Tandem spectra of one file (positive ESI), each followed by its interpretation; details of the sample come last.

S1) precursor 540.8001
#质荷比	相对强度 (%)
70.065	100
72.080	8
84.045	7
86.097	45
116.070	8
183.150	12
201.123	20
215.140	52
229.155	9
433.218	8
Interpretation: Low-mass fragments fit 86.097 C5H12N+, 84.045 C4H6NO+, 72.080 C4H10N+, 70.065 C4H8N+. Retention time: 9.2 min.

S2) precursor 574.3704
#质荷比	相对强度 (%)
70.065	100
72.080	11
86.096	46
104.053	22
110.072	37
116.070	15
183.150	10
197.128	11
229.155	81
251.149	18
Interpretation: Best ion formula, uncertain: C29H48N7O5+. The call may need more than this one scan. Retention time: 9.2 min.
Fragment ions: 251.149: C10H17N7O+•; 229.155: C11H21N2O3+; 197.128: C10H17N2O2+; 183.150: C10H19N2O+; 116.070: C5H10NO2+; 110.072: C5H8N3+; 86.096: C5H12N+; 72.080: C4H10N+; 70.065: C4H8N+

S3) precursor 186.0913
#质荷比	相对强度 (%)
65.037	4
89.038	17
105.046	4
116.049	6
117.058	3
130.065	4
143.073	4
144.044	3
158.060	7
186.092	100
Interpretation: Tentatively 2-[(E)-prop-1-enyl]-1H-quinolin-4-one, CC=Cc1cc(=O)c2ccccc2[nH]1 (C12H11NO, [M+H]+). Retention time: 8.8 min.
Fragment ions: 186.092: C12H12NO+ precursor; 158.060: C10H8NO+ (C2H4 lost); 144.044: C9H6NO+ (C3H6 lost); 143.073: C10H9N+•; 130.065: C9H8N+ (C3H4O lost); 117.058: C8H7N+•; 116.049: C8H6N+ (C4H6O lost); 89.038: C7H5+ (C5H7NO lost)
Candidates for C12H11NO [M+H]+, with the chance of each: 2-[(E)-prop-1-enyl]-1H-quinolin-4-one, CC=Cc1cc(=O)c2ccccc2[nH]1, p=63%; 2-cyclopropyl-1H-quinolin-4-one, O=c1cc(C2CC2)[nH]c2ccccc12, p=6%; none of these, p=31%

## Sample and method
Source: Pseudomonas aeruginosa
MS platform: timsTOF Pro
Preparation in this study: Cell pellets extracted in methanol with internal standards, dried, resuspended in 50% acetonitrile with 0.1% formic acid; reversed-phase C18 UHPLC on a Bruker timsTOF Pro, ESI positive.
Time: grown to OD600 about 2
Material: bacterial cell pellet
Extract: methanol
Medium: LB medium
Method: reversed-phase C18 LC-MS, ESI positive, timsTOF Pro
Strain: isolate F2030
Data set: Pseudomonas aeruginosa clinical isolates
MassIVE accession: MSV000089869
